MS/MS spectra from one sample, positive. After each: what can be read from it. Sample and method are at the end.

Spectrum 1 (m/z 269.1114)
269.1116 452 C12H17N2O5+ precursor
241.0242 254
223.1081 355 C11H15N2O3+
182.0812 999 C9H12NO3+
165.0547 598 C9H9O3+
156.0769 641
155.0815 298 C7H11N2O2+
136.0758 823 C8H10NO+
127.0866 574 C6H11N2O+
121.0846 226
110.0713 297
103.0391 242 C4H7O3+
70.0654 365 C4H8N+
60.0448 688 C2H6NO+
Annotation: [M+H]+ of C12H16N2O5; a weak lead is Ser-Tyr, NC(CO)C(=O)NC(Cc1ccc(O)cc1)C(=O)O or something close to it. Likely class: Carboxylic acids and derivatives. Confidence 0.52. Retention 0.4 min.
Chance of each structure for C12H16N2O5 [M+H]+: Ser-Tyr, NC(CO)C(=O)NC(Cc1ccc(O)cc1)C(=O)O: 0.52; none of these: 0.48

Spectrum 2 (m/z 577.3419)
447.3468 37
177.1122 145
173.0809 30
145.0861 66 C7H13O3+
133.0859 668
131.0703 26
129.0546 97 C6H9O3+
103.0388 30
101.0597 93 C5H9O2+
89.0597 999 C4H9O2+
87.0441 163 C4H7O2+
85.0286 47 C4H5O2+
74.0967 250
57.0339 41 C3H5O+
Annotation: Likely formula C25H52O14 ([M+H]+, ion C25H53O14+). Confidence 0.90. Retention 2.8 min.

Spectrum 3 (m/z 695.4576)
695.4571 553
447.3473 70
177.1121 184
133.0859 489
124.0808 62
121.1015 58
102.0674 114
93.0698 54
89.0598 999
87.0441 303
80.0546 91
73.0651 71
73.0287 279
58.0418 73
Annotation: Low-mass fragments fit 121.1015 C9H13+, 93.0698 C7H9+, 89.0598 C4H9O2+, 87.0441 C4H7O2+, 73.0651 C4H9O+, 73.0287 C3H5O2+. Often a marker: 89.0598 (polyethylene glycol unit); isomers are possible. Retention 4.8 min.

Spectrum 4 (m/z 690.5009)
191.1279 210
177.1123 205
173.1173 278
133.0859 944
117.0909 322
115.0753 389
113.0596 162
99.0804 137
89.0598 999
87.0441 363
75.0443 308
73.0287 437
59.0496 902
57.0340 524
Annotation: Low-mass fragments fit 173.1173 C9H17O3+, 115.0753 C6H11O2+, 99.0804 C6H11O+, 89.0598 C4H9O2+, 87.0441 C4H7O2+, 75.0443 C3H7O2+, 73.0287 C3H5O2+, 59.0496 C3H7O+, 57.0340 C3H5O+. Often a marker: 89.0598 (polyethylene glycol unit); isomers are possible. Retention 4.8 min.

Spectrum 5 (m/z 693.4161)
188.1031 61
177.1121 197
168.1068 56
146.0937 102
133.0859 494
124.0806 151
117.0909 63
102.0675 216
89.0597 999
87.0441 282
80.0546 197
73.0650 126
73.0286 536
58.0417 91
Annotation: Low-mass fragments fit 89.0597 C4H9O2+, 87.0441 C4H7O2+, 73.0650 C4H9O+, 73.0286 C3H5O2+. Often a marker: 89.0597 (polyethylene glycol unit); isomers are possible. Retention 5.0 min.

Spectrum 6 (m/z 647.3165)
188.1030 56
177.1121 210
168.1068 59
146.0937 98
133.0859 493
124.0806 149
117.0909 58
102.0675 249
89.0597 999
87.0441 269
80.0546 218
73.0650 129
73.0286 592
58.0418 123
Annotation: Low-mass fragments fit 89.0597 C4H9O2+, 87.0441 C4H7O2+, 73.0650 C4H9O+, 73.0286 C3H5O2+. Often a marker: 89.0597 (polyethylene glycol unit); isomers are possible. Retention 5.0 min.

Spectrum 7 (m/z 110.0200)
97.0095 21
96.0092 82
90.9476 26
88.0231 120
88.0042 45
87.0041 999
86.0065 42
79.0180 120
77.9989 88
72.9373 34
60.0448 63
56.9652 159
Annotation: No annotation. Retention 5.1 min.

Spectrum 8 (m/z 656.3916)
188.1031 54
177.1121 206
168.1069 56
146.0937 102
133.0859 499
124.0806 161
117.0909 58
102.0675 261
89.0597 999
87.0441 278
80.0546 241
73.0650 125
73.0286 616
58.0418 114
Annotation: Low-mass fragments fit 89.0597 C4H9O2+, 87.0441 C4H7O2+, 73.0650 C4H9O+, 73.0286 C3H5O2+. Often a marker: 89.0597 (polyethylene glycol unit); isomers are possible. Retention 5.1 min.

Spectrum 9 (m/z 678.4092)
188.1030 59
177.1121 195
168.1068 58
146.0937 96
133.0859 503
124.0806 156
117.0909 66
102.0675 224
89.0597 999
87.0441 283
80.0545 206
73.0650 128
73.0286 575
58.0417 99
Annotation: Low-mass fragments fit 89.0597 C4H9O2+, 87.0441 C4H7O2+, 73.0650 C4H9O+, 73.0286 C3H5O2+. Often a marker: 89.0597 (polyethylene glycol unit); isomers are possible. Retention 5.1 min.

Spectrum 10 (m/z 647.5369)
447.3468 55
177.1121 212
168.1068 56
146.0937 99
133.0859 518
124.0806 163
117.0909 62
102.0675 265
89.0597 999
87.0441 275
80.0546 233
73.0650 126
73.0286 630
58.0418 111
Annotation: Low-mass fragments fit 89.0597 C4H9O2+, 87.0441 C4H7O2+, 73.0650 C4H9O+, 73.0286 C3H5O2+. Often a marker: 89.0597 (polyethylene glycol unit); isomers are possible. Retention 5.1 min.

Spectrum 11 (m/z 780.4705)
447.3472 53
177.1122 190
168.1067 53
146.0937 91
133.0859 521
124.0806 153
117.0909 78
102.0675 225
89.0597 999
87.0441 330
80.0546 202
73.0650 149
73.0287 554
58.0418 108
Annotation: Low-mass fragments fit 89.0597 C4H9O2+, 87.0441 C4H7O2+, 73.0650 C4H9O+, 73.0287 C3H5O2+. Often a marker: 89.0597 (polyethylene glycol unit); isomers are possible. Retention 5.1 min.

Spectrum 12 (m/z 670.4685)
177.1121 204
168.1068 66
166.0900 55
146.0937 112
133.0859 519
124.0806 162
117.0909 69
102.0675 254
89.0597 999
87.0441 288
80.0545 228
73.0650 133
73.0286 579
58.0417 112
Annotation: Low-mass fragments fit 89.0597 C4H9O2+, 87.0441 C4H7O2+, 73.0650 C4H9O+, 73.0286 C3H5O2+. Often a marker: 89.0597 (polyethylene glycol unit); isomers are possible. Retention 5.1 min.

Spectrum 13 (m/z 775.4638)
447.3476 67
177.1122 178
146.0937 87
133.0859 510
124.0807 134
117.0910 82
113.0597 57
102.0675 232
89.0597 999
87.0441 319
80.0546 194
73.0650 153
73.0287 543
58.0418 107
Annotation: Low-mass fragments fit 89.0597 C4H9O2+, 87.0441 C4H7O2+, 73.0650 C4H9O+, 73.0287 C3H5O2+. Often a marker: 89.0597 (polyethylene glycol unit); isomers are possible. Retention 5.1 min.

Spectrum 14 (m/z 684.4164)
188.1030 62
177.1121 198
168.1068 59
146.0936 100
133.0859 512
124.0806 149
117.0908 76 C6H13O2+
102.0675 227
89.0597 999 C4H9O2+
87.0441 299 C4H7O2+
80.0545 174
73.0650 141 C4H9O+
73.0286 513 C3H5O2+
58.0418 96
Annotation: Tentative composition C32H62NO14+. Confidence 0.52. Retention 5.1 min.

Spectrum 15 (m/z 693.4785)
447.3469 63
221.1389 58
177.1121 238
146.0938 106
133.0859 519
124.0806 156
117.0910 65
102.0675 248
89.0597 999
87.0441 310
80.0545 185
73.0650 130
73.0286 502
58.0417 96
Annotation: Low-mass fragments fit 117.0910 C6H13O2+, 89.0597 C4H9O2+, 87.0441 C4H7O2+, 73.0650 C4H9O+, 73.0286 C3H5O2+. Often a marker: 89.0597 (polyethylene glycol unit); isomers are possible. Retention 5.2 min.

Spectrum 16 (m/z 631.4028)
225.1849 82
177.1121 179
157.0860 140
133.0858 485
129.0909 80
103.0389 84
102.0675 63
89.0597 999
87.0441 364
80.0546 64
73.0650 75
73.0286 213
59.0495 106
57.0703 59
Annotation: Low-mass fragments fit 157.0860 C8H13O3+, 103.0389 C4H7O3+, 89.0597 C4H9O2+, 87.0441 C4H7O2+, 73.0650 C4H9O+, 73.0286 C3H5O2+, 59.0495 C3H7O+, 57.0703 C4H9+. Often a marker: 89.0597 (polyethylene glycol unit); isomers are possible. Ranked ion formulas (unconfirmed): C33H59O11+ 0.30. Retention 6.2 min.

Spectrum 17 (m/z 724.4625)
447.3469 49
177.1122 158
133.0859 474
103.0753 64 C5H11O2+
102.0676 71
101.0597 75 C5H9O2+
90.0630 48
89.0597 999 C4H9O2+
87.0441 274 C4H7O2+
85.0649 47 C5H9O+
80.0546 68
73.0650 72 C4H9O+
73.0287 303 C3H5O2+
59.0496 187 C3H7O+
Annotation: Tentative composition C32H70NO16+. Confidence 0.59. Retention 7.1 min.
Chance of each structure for C32H66O16 [M+NH4]+: OCCOCCOCCOCCOCCOCCOCCOCCCCOCCOCCOCCOCCOCCOCCOCCO (in silico): 0.11; CCOCCOCCOCCOCCOCCOCCOCCOCCOCCOCCOCCOCCOCCOCCOCCO: 0.04; none of these: 0.85

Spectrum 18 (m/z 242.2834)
242.2842 999 C16H36N+ precursor
233.0697 77
231.1428 23
222.1379 70
207.0536 43
189.0438 24
163.0278 43
126.0437 317
117.0384 60
95.0855 21
85.1013 218 C6H13+
71.0858 336 C5H11+
69.0703 17
57.0704 444 C4H9+
Annotation: Ion formula C16H36N+; adduct and structure open. Likely class: Organonitrogen compounds. This scan alone may not settle the call. Confidence 0.97. Retention 7.3 min.

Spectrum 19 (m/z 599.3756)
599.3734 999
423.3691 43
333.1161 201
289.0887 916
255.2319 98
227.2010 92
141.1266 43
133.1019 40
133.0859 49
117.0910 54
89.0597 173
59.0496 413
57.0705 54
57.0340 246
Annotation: Low-mass fragments fit 117.0910 C6H13O2+, 89.0597 C4H9O2+, 59.0496 C3H7O+, 57.0705 C4H9+, 57.0340 C3H5O+. Often a marker: 89.0597 (polyethylene glycol unit); isomers are possible. Ranked ion formulas (unconfirmed): C36H55O5S+ 0.34; C30H56NaO10+ 0.26. Retention 8.4 min.

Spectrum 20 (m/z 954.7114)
521.6879 34
507.9514 36
425.3741 39
309.2784 558 C20H37O2+
227.2014 72 C14H27O2+
197.2126 31
172.1428 43
171.1380 999 C10H19O2+
144.0671 34
95.0858 71 C7H11+
81.0700 46 C6H9+
69.0702 35
67.0548 35
59.0496 142 C3H7O+
Annotation: Likely formula C50H96O15 ([M+NH4]+, ion C50H100NO15+). Confidence 0.80. Retention 9.3 min.
Chance of each structure for C50H96O15 [M+NH4]+: CCCCCCCCC=CCCCCCCCC(=O)OCCOCCOCCOCCOCCOCCOCCOCCOCCOCCOCCOCCOC(=O)CCCCCCC (in silico): 0.20; none of these: 0.80

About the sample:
Species: Homo sapiens
Instrument: Q Exactive
Study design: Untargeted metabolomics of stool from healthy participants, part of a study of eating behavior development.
Clinical group: healthy
Material: stool
Extract: ethanol-water (9:1)
Method: C18 RP-UHPLC, Q Exactive, positive mode
Title: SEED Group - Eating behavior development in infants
